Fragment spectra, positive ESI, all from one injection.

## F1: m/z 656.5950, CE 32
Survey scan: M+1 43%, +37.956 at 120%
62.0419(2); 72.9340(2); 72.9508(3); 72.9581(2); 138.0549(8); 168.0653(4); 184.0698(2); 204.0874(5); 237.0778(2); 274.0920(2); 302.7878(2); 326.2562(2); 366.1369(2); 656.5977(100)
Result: Fragments with one fitting formula: 168.0653 C8H10NO3+, 138.0549 C7H8NO2+. Elutes at 17.3 min.

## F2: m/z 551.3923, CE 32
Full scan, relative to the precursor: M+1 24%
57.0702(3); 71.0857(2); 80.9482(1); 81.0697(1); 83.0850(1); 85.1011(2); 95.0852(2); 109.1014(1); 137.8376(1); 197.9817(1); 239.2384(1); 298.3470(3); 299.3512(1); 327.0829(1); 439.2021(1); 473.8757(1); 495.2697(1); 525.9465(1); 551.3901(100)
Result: Ion formula probably C30H56NaO7+. This spectrum alone may not be enough to confirm it. Elutes at 17.0 min.

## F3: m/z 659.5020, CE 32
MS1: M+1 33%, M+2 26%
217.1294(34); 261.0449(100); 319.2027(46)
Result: The ion is C39H72KO5+. This ion alone may not settle the call. Elutes at 17.2 min.

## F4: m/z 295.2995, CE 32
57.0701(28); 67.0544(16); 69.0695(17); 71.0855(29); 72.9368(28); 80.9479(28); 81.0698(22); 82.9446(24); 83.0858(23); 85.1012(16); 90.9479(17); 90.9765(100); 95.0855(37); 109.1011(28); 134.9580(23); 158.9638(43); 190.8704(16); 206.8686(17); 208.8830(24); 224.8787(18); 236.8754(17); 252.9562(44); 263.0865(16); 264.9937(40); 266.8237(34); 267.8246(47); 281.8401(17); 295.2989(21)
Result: Ion formula probably C20H39O+. This scan alone may not settle the call. Some main peaks are unassigned, so the spectrum may be mixed. The spectrum may be mixed. Elutes at 17.1 min.

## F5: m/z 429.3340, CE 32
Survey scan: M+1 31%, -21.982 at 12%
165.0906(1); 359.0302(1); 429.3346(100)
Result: Reads as siloxane background ion. Estimated probability 0.95. Elutes at 17.0 min.

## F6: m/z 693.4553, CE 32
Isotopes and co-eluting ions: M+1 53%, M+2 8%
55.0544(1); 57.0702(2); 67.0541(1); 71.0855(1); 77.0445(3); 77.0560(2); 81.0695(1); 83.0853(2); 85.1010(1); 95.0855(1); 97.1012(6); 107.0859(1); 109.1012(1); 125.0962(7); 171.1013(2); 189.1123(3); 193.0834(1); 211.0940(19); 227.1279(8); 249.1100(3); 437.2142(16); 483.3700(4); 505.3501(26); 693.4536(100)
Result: Ion formula probably C37H66NaO10+. Elutes at 16.9 min.
Annotated peaks: 55.0544 = C4H7+; 57.0702 = C4H9+; 71.0855 = C5H11+; 81.0695 = C6H9+; 83.0853 = C6H11+; 95.0855 = C7H11+; 97.1012 = C7H13+; 107.0859 = C8H11+; 109.1012 = C8H13+; 125.0962 = C8H13O+; 171.1013 = C9H15O3+; 189.1123 = C9H17O4+; 193.0834 = C9H14NaO3+; 211.0940 = C9H16NaO4+; 227.1279 = C12H19O4+; 249.1100 = C12H18NaO4+; 437.2142 = C21H34NaO8+; 483.3700 = C28H51O6+; 505.3501 = C28H50NaO6+; 693.4536 = C37H66NaO10+ precursor

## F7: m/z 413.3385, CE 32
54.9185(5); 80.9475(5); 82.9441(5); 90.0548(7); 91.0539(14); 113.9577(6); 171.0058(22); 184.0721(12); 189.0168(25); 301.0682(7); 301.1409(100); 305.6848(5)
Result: Fragments with one fitting formula: 91.0539 C7H7+, 90.0548 C3H8NO2+. The spectrum may be mixed. Elutes at 17.5 min.

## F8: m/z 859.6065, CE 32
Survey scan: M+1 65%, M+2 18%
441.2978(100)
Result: Ion formula probably C52H84NaO8+. Estimated probability 0.86. Elutes at 17.3 min.
Annotated peaks: 441.2978 = C26H42NaO4+

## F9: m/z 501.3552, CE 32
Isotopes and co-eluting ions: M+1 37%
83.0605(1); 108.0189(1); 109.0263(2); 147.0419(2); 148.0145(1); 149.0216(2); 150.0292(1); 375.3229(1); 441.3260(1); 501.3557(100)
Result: Tentative formulas, best first: C27H45N6O3+, score 0.11. Fragments with one fitting formula: 108.0189 C4H2N3O+, 83.0605 C4H7N2+. Elutes at 17.2 min.

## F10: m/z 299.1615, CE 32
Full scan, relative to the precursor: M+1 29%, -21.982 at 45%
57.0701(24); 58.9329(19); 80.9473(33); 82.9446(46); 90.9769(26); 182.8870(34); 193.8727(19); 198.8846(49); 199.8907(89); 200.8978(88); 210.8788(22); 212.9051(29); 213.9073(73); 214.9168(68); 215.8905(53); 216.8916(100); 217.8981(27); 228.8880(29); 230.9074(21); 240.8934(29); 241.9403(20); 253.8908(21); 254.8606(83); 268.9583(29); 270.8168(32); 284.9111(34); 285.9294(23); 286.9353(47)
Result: Fragments with one fitting formula: 57.0701 C4H9+. Elutes at 17.6 min.

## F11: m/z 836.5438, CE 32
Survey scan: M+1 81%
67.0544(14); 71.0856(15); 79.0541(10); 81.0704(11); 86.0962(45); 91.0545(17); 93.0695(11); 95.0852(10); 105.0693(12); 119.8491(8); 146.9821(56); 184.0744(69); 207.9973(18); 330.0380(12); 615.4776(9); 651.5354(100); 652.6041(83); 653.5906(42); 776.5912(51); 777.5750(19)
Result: Fragments with one fitting formula: 95.0852 C7H11+, 93.0695 C7H9+, 91.0545 C7H7+, 86.0962 C5H12N+, 81.0704 C6H9+, 79.0541 C6H7+, 71.0856 C5H11+, 67.0544 C5H7+. Elutes at 17.4 min.

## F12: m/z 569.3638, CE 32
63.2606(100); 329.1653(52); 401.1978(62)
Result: The ion is C30H58KO5S+. This ion alone may not settle the call. The spectrum may be mixed. Elutes at 17.7 min.

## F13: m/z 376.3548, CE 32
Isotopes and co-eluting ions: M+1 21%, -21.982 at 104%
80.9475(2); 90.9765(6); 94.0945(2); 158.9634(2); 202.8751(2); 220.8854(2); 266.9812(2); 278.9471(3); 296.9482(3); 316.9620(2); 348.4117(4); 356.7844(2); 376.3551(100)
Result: The ion is C23H47NNaO+. This ion alone may not settle the call. Elutes at 17.7 min.

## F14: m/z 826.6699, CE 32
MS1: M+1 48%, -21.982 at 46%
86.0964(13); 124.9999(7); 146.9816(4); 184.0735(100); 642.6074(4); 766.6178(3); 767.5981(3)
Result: Likely formula C48H92NO7P ([M+H]+, ion C48H93NO7P+). This scan alone may not settle the call. Estimated probability 0.83. Elutes at 17.2 min.
Annotated peaks: 86.0964 = C5H12N+; 124.9999 = C2H6O4P+; 184.0735 = C5H15NO4P+

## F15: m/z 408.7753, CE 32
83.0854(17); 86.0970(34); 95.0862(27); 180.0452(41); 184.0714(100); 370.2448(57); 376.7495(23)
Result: Fragments with one fitting formula: 86.0970 C5H12N+, 83.0854 C6H11+. The spectrum may be mixed. Elutes at 17.9 min.

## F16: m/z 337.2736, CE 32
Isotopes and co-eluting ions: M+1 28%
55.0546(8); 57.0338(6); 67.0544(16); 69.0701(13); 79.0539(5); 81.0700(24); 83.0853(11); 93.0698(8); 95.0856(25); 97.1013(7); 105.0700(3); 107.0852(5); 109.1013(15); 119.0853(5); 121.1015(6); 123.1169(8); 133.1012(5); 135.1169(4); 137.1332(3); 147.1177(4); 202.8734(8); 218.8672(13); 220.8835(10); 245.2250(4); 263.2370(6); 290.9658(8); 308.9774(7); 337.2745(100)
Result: Probably MG 18:2, C21H38O4, as [M+H-H2O]+. Estimated probability 0.88. Elutes at 17.2 min.
Annotated peaks: 55.0546 = C4H7+; 57.0338 = C3H5O+; 67.0544 = C5H7+; 69.0701 = C5H9+; 79.0539 = C6H7+; 81.0700 = C6H9+; 83.0853 = C6H11+; 93.0698 = C7H9+; 95.0856 = C7H11+; 97.1013 = C7H13+; 105.0700 = C8H9+; 107.0852 = C8H11+; 109.1013 = C8H13+; 119.0853 = C9H11+; 121.1015 = C9H13+; 123.1169 = C9H15+; 133.1012 = C10H13+; 135.1169 = C10H15+; 137.1332 = C10H17+; 147.1177 = C11H15+; 263.2370 = C18H31O+ (loss of C3H6O2); 337.2745 = C21H37O3+ precursor

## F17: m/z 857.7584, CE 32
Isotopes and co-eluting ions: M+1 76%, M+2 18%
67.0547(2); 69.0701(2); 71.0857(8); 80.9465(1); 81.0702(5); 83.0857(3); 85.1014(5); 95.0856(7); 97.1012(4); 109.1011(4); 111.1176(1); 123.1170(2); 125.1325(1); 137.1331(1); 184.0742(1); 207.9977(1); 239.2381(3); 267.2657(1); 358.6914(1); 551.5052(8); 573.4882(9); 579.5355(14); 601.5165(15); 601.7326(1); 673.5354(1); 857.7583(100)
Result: Ion formula probably C53H102NaO6+. Elutes at 17.5 min.
Annotated peaks: 67.0547 = C5H7+; 69.0701 = C5H9+; 71.0857 = C5H11+; 81.0702 = C6H9+; 83.0857 = C6H11+; 85.1014 = C6H13+; 95.0856 = C7H11+; 97.1012 = C7H13+; 109.1011 = C8H13+; 111.1176 = C8H15+; 123.1170 = C9H15+; 125.1325 = C9H17+; 137.1331 = C10H17+; 239.2381 = C16H31O+; 551.5052 = C35H67O4+; 579.5355 = C37H71O4+; 601.5165 = C37H70NaO4+; 857.7583 = C53H102NaO6+ precursor

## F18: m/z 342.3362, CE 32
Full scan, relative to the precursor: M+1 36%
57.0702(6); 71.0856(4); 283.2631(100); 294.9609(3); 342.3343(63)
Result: Tentative formulas, best first: C21H44NO2+, score 0.89. If right, neutral C21H43NO2, [M+H]+. If C21H44NO2+: fragments: 283.2631 C18H35O2+, 71.0856 C5H11+, 57.0702 C4H9+. Mass differences fit C3H9N to 283.2631. Elutes at 17.7 min.

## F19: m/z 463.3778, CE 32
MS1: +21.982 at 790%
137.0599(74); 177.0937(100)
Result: Ion formula probably C29H51O4+. This scan alone may not settle the call. Elutes at 17.3 min.

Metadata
Mass spectrometer: Thermo Q Exactive HF-X Orbitrap
Study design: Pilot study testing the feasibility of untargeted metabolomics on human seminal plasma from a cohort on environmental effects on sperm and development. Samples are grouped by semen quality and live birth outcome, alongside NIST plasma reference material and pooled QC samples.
Run type: pooled QC
Run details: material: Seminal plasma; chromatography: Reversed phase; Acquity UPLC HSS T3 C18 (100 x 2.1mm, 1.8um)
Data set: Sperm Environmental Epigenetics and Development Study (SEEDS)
